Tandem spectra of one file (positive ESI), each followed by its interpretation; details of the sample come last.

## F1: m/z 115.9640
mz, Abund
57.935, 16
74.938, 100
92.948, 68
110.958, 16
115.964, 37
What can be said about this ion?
Likely inorganic or metal-containing ion. Observed at 0.2 min.

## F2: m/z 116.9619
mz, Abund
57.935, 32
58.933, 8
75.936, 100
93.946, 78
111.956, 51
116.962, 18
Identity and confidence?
Likely inorganic or metal-containing ion. Observed at 0.2 min.

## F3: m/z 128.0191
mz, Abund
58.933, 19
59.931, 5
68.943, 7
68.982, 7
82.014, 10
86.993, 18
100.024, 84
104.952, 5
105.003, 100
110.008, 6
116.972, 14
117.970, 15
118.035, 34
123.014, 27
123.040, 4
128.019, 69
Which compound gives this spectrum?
Likely magnesium adduct ion: MgC3H6NO3+. Observed at 0.3 min.

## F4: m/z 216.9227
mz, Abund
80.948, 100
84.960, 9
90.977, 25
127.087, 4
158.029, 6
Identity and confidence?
Likely inorganic or metal-containing ion. Observed at 0.3 min.

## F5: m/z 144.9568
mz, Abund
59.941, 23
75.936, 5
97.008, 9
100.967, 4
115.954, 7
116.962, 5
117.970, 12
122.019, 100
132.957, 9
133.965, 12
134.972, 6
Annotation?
Likely inorganic or metal-containing ion. Observed at 0.3 min.

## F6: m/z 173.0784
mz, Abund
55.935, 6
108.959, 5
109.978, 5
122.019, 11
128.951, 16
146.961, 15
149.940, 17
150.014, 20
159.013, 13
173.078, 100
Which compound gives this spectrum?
Best ion formula, uncertain: C6H14NaO4+. Another ion of the same compound would help confirm this. Observed at 0.3 min.

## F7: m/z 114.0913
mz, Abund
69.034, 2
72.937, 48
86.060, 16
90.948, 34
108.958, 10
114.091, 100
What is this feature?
Best ion formula, uncertain: C6H12NO+. Observed at 0.9 min.

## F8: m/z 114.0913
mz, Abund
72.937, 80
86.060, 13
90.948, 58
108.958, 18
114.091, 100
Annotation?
Best ion formula, uncertain: C6H12NO+. Some main peaks are unassigned, so the spectrum may be mixed. Observed at 1.3 min.

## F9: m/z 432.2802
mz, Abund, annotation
89.060, 100, C4H9O2+ (*CCOCCO)
133.086, 65, C6H13O3+ (*CCOCCOCCO)
177.112, 13, C8H17O4+ (*CCOCCOCCOCCO)
201.770, 5, 
415.252, 13, 
Which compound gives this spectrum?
[M+NH4]+ of C18H38O10, probably Nonaethylene glycol, OCCOCCOCCOCCOCCOCCOCCOCCOCCO. Observed at 2.6 min.
Chance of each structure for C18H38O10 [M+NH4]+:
- Nonaethylene glycol, OCCOCCOCCOCCOCCOCCOCCOCCOCCO (87%)
- something else (13%)

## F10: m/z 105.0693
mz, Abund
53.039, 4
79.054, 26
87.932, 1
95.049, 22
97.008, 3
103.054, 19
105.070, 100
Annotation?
Composition C8H9+; not identified further. Observed at 4.4 min.

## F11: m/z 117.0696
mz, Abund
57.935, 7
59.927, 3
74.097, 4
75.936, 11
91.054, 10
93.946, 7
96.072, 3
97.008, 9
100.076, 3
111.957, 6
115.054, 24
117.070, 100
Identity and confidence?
Composition C9H9+; not identified further. Observed at 4.4 min.

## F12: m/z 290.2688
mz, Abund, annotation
52.023, 5, 
61.043, 5, 
74.060, 9, C3H8NO+
88.076, 11, C4H10NO+
90.977, 9, 
111.885, 5, 
134.821, 6, 
146.112, 6, 
157.065, 5, 
169.812, 5, 
175.028, 5, 
223.062, 6, 
242.247, 40, C15H32NO+ (CH4O2 lost)
290.269, 100, C16H36NO3+ precursor
Identity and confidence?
C16H36NO3+; most likely C16H35NO3 as [M+H]+. No structure assigned. Observed at 5.2 min.
Chance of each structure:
- 16-hydroxypalmitic acid, O=C(O)CCCCCCCCCCCCCCCO as [M+NH4]+ (9%)
- 1-(2-butoxyethoxy)-3-(2,2,3-trimethylbutylamino)propan-2-ol, CCCCOCCOCC(O)CNCC(C)(C)C(C)C as [M+H]+ (3%)
- something else (88%)

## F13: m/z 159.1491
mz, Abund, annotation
55.935, 8, 
57.070, 100, C4H9+ (*CCCC)
68.972, 4, 
76.933, 12, 
90.977, 62, 
94.944, 10, 
100.076, 8, C5H10NO+ (C3H9N lost)
103.087, 44, C4H11N2O+ (*N(CCCC)N=O)
117.959, 36, 
128.950, 6, 
135.970, 15, 
145.192, 4, 
146.962, 5, 
159.147, 22, 
What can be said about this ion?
[M+H]+ of C8H18N2O, probably N-Nitrosodibutylamine (NDBA), CCCCN(CCCC)N=O. Observed at 5.3 min.
Chance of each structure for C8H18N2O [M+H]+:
- N-Nitrosodibutylamine (NDBA), CCCCN(CCCC)N=O (72%)
- N,N-bis(2-methylpropyl)nitrous amide, CC(C)CN(CC(C)C)N=O (9%)
- something else (19%)

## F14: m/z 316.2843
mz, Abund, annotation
87.044, 99, C4H7O2+
88.075, 12, C4H10NO+
102.091, 7, C5H12NO+
256.263, 71, C16H34NO+ (C2H4O2 lost)
270.776, 5, 
316.284, 100, C18H38NO3+ precursor
Best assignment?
Tentatively 2-[dodecyl(2-hydroxyethyl)amino]ethyl acetate, CCCCCCCCCCCCN(CCO)CCOC(C)=O or a related isomer (C18H37NO3, [M+H]+). Observed at 5.4 min.
Chance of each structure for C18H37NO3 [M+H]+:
- 2-[dodecyl(2-hydroxyethyl)amino]ethyl acetate, CCCCCCCCCCCCN(CCO)CCOC(C)=O (35%)
- something else (65%)

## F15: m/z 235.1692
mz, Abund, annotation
57.070, 24, C4H9+ (*C(C)(C)C)
179.106, 30, C11H15O2+ (*c1cc(C=O)cc(C(C)(C)C)c1O)
235.169, 100, C15H23O2+ precursor
Best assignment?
[M+H]+ of C15H22O2, probably 3,5-Ditert-butyl-4-hydroxybenzaldehyde, CC(C)(C)c1cc(C=O)cc(C(C)(C)C)c1O. Observed at 6.3 min.
Chance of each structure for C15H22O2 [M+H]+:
- 3,5-Ditert-butyl-4-hydroxybenzaldehyde, CC(C)(C)c1cc(C=O)cc(C(C)(C)C)c1O (88%)
- 3,5-Di-tert-butylsalicylaldehyde, CC(C)(C)c1cc(C=O)c(O)c(C(C)(C)C)c1 (6%)
- something else (6%)

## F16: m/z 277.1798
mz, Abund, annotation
57.070, 11, C4H9+
169.014, 4, 
179.106, 12, C11H15O2+ (C6H10O lost)
235.169, 100, C15H23O2+ (C2H2O lost)
277.180, 72, C17H25O3+ precursor
Which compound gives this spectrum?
Composition C17H25O3+; not identified further. This scan alone may not settle the call. Observed at 6.5 min.

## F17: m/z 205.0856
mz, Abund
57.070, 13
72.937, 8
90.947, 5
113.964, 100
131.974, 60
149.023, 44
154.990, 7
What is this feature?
Composition C12H13O3+; not identified further. This scan alone may not settle the call. Some main peaks are unassigned, so the spectrum may be mixed. Observed at 6.8 min.

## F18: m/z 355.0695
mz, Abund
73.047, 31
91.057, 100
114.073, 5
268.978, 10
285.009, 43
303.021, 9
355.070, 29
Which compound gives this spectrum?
Likely siloxane background ion. Observed at 6.8 min.

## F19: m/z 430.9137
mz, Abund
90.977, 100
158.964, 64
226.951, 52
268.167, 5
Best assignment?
Likely salt cluster ion: C6H6O12Na7+. Observed at 7.1 min.

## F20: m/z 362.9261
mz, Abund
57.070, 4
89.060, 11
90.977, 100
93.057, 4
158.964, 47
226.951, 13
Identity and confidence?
Likely salt cluster ion: C5H5O10Na6+. Observed at 7.2 min.

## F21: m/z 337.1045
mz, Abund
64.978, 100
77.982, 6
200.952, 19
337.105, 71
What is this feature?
Best ion formula, uncertain: C18H18NaO5+. This scan alone may not settle the call. Some main peaks are unassigned, so the spectrum may be mixed. Observed at 7.3 min.

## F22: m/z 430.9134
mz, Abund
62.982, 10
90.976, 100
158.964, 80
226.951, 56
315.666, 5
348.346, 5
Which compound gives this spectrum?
Likely salt cluster ion: C6H6O12Na7+. Observed at 7.5 min.

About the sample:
Mass spectrometer: Q Exactive
Study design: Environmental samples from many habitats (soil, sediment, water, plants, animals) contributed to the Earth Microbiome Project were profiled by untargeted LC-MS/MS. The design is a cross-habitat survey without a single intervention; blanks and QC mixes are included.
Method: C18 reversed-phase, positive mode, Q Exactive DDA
Run type: blank
Title: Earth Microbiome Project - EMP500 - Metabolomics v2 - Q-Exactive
